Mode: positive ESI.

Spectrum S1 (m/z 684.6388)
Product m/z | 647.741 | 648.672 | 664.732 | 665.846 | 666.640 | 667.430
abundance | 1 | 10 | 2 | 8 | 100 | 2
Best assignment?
Ion formula probably C42H84NO5+. The selected precursor is its M+2 isotope peak. Retention 24.0 min.

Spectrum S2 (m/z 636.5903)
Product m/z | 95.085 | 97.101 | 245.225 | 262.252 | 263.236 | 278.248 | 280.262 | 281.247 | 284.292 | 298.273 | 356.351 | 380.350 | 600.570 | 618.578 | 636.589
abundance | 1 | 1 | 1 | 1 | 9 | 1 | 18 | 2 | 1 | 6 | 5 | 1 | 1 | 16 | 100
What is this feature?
Likely the lipid Cer 40:2;O3 (C40H77NO4, [M+H]+). (p = 0.81). Retention 24.0 min.
Assigned peaks: 636.589 C40H78NO4+ precursor | 618.578 C40H76NO3+ loss of H2O | 600.570 C40H74NO2+ loss of 2 H2O | 356.351 C22H46NO2+ | 298.273 C18H36NO2+ | 281.247 C18H33O2+ | 280.262 C18H34NO+ | 263.236 C18H31O+ | 262.252 C18H32N+ | 245.225 C18H29+

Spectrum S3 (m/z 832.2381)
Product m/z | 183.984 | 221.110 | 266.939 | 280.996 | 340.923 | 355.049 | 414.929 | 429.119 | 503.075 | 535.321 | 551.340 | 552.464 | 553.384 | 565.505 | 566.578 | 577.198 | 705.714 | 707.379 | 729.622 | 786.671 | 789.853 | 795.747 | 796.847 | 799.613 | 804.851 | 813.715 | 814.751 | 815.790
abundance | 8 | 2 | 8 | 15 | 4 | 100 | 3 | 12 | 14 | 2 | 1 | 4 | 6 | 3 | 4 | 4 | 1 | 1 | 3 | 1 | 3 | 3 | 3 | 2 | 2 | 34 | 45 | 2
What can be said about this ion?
Reads as siloxane background ion. This scan alone may not settle the call. (p = 0.93). Retention 24.0 min.

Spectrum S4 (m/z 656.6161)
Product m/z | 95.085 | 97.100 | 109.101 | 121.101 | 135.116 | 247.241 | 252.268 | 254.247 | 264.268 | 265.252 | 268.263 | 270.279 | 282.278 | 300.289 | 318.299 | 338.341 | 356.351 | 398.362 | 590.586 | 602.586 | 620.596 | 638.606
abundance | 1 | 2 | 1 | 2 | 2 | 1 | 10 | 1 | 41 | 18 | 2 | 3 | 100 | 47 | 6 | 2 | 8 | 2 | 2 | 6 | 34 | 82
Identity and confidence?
Tentatively the lipid Cer 40:0;O4 (C40H81NO5, [M+H]+). (p = 0.55). Retention 24.0 min.
Assigned peaks: 638.606 C40H80NO4+ loss of H2O | 620.596 C40H78NO3+ loss of 2 H2O | 602.586 C40H76NO2+ loss of 3 H2O | 356.351 C22H46NO2+ | 318.299 C18H40NO3+ | 300.289 C18H38NO2+ | 282.278 C18H36NO+ | 265.252 C18H33O+ | 264.268 C18H34N+ | 252.268 C17H34N+

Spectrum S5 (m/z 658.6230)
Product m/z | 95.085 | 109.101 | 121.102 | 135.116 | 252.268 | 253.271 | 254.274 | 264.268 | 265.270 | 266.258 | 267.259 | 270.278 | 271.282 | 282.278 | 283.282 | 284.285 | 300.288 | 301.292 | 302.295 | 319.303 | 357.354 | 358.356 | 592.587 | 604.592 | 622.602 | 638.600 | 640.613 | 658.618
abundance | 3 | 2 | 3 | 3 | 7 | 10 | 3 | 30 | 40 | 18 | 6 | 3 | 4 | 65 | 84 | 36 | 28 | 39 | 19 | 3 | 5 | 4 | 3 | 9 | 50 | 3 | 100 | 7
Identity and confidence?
The ion is C40H82NO5+. The selected precursor is its M+2 isotope peak. Retention 24.0 min.

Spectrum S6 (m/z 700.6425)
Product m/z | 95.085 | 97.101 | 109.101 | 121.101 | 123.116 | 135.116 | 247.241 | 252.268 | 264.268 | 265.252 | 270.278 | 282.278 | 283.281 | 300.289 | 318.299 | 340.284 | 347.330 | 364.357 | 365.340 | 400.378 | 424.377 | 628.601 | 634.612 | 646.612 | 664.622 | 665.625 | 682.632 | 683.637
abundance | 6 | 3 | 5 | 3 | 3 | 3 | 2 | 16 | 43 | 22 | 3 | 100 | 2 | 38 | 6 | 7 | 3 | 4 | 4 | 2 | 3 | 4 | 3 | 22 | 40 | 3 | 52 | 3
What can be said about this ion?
C42H86NO6+; most likely C42H85NO6 as [M+H]+. No structure assigned. Class: Sphingolipids. (p = 0.99). Retention 24.0 min.
Assigned peaks: 682.632 C42H84NO5+ loss of H2O | 664.622 C42H82NO4+ loss of 2 H2O | 646.612 C42H80NO3+ loss of 3 H2O | 364.357 C24H46NO+ | 340.284 C20H38NO3+ | 318.299 C18H40NO3+ | 300.289 C18H38NO2+ | 282.278 C18H36NO+ | 265.252 C18H33O+ | 264.268 C18H34N+ | 252.268 C17H34N+ | 109.101 C8H13+ | 95.085 C7H11+

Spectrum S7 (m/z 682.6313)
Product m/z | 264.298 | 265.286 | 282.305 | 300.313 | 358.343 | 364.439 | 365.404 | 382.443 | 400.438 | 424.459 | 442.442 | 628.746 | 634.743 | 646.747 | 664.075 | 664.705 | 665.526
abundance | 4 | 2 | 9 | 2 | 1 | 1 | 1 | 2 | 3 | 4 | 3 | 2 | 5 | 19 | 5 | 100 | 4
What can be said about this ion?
Reads as inorganic or metal-containing ion. (p = 0.80). Retention 24.0 min.

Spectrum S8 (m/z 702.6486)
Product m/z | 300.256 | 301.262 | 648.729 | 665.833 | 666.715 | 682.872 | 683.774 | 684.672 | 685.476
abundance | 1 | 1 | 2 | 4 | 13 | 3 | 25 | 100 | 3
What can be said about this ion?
The ion is C42H86NO6+. The selected precursor is its M+2 isotope peak. Retention 24.1 min.

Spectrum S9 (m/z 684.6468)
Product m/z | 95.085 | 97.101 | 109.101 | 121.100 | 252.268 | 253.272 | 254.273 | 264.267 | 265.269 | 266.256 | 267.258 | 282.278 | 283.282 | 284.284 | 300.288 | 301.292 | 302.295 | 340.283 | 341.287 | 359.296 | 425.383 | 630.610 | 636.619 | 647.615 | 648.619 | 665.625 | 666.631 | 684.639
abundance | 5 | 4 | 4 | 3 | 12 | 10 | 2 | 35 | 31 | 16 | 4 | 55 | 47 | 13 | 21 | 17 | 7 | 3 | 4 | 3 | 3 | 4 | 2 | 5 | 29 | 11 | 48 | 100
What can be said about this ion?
Low-mass fragments fit 121.100 C9H13+, 109.101 C8H13+, 97.101 C7H13+, 95.085 C7H11+. Retention 24.1 min.

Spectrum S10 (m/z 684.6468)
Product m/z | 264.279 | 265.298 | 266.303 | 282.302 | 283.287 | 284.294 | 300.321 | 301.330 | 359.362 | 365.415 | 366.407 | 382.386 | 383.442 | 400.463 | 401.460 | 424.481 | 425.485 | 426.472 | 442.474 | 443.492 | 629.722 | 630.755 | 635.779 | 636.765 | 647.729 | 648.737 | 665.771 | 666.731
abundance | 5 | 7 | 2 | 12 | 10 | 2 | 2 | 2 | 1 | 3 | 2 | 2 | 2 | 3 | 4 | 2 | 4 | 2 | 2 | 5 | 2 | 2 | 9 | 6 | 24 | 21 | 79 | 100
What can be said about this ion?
Ion formula probably C42H86NO5+. Some main peaks are unassigned, so the spectrum may be mixed. Retention 24.1 min.

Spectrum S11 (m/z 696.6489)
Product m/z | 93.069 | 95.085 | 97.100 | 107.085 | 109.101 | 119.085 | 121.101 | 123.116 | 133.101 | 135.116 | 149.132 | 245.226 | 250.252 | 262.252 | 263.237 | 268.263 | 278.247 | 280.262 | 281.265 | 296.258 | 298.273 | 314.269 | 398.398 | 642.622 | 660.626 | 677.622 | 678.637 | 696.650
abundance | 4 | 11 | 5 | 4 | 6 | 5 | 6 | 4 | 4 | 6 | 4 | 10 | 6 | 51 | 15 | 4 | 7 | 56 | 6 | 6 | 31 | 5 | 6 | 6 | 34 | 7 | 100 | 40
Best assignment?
C43H86NO5+; most likely C43H85NO5 as [M+H]+. No structure assigned. (p = 0.98). Retention 24.1 min.
Assigned peaks: 696.650 C43H86NO5+ precursor | 678.637 C43H84NO4+ loss of H2O | 660.626 C43H82NO3+ loss of 2 H2O | 398.398 C25H52NO2+ | 314.269 C18H36NO3+ | 298.273 C18H36NO2+ | 296.258 C18H34NO2+ | 280.262 C18H34NO+ | 278.247 C18H32NO+ | 268.263 C17H34NO+ | 263.237 C18H31O+ | 262.252 C18H32N+ | 250.252 C17H32N+ | 245.226 C18H29+ | 135.116 C10H15+ | 133.101 C10H13+ | 123.116 C9H15+ | 121.101 C9H13+ | 119.085 C9H11+ | 109.101 C8H13+ | 107.085 C8H11+ | 97.100 C7H13+ | 95.085 C7H11+

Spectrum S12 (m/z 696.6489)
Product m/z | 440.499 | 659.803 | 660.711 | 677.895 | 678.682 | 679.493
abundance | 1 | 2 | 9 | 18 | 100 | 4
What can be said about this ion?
The ion is C43H86NO5+. This scan alone may not settle the call. Some main peaks are unassigned, so the spectrum may be mixed. Retention 24.1 min.

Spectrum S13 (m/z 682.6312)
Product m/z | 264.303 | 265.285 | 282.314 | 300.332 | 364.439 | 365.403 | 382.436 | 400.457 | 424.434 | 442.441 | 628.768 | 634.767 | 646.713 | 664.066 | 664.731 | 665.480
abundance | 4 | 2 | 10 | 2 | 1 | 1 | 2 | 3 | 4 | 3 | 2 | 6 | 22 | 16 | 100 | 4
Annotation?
Ion formula probably C42H84NO5+. Some main peaks are unassigned, so the spectrum may be mixed. Retention 24.2 min.

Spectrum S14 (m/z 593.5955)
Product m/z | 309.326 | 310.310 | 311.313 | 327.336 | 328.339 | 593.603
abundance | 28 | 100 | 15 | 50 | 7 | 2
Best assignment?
Likely CCCCCCCCCCCCCCCCCC(=O)NCCNC(=O)CCCCCCCCCCCCCCCCC or a close isomer (C38H76N2O2, [M+H]+). Class: Fatty Acyls. (p = 0.75). Retention 24.2 min.
Chance of each structure for C38H76N2O2 [M+H]+: 0.75 CCCCCCCCCCCCCCCCCC(=O)NCCNC(=O)CCCCCCCCCCCCCCCCC | 0.25 not listed
Assigned peaks: 593.603 C38H77N2O2+ precursor | 327.336 C20H43N2O+ | 310.310 C20H40NO+ | 309.326 C20H41N2+

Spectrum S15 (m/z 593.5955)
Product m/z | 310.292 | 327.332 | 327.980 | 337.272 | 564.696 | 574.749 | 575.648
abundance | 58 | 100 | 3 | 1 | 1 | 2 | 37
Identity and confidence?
Ion formula probably C38H77N2O2+. Some main peaks are unassigned, so the spectrum may be mixed. Retention 24.2 min.

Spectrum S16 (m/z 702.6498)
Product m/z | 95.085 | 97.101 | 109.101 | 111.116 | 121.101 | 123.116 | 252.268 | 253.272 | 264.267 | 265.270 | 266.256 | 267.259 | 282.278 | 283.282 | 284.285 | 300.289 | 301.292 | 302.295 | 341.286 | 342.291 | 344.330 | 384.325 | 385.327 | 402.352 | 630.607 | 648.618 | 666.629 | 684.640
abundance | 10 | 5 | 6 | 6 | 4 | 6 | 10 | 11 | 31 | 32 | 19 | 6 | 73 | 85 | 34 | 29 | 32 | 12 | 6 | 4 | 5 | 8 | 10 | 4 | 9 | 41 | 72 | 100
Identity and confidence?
Losses from the precursor: H2O to 684.640, 2 H2O to 666.629, 3 H2O to 648.618. Low-mass fragments fit 123.116 C9H15+, 111.116 C8H15+, 109.101 C8H13+, 97.101 C7H13+, 95.085 C7H11+. Retention 24.2 min.

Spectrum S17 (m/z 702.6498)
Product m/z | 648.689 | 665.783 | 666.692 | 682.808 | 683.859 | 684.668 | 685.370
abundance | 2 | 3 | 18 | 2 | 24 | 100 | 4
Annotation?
Ion formula probably C42H86NO6+. The selected precursor is its M+2 isotope peak. Retention 24.2 min.

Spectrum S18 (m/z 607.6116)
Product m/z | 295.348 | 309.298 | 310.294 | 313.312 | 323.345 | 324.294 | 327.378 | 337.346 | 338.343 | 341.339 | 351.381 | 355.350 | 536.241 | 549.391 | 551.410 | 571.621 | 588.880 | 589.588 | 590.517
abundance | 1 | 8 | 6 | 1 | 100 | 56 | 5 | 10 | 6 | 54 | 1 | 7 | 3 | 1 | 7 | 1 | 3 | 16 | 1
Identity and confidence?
The ion is C39H79N2O2+. This scan alone may not settle the call. Retention 24.2 min.

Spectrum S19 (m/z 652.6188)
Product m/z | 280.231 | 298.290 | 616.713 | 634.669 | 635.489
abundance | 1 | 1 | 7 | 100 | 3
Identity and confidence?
Ion formula probably C41H82NO4+. This scan alone may not settle the call. Some main peaks are unassigned, so the spectrum may be mixed. Retention 24.3 min.

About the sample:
Source given for the study: soil microbial community
Acquired on: LTQ Orbitrap Velos Pro
This injection: treatment: rewetting with water to 19% gravimetric water; time: 90 min after wet-up; material: arid grassland soil; method: LC-MS/MS positive mode, reversed-phase lipidomics
Project: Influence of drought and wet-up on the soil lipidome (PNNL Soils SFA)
Tags: soil lipidomics, drought, wet-up
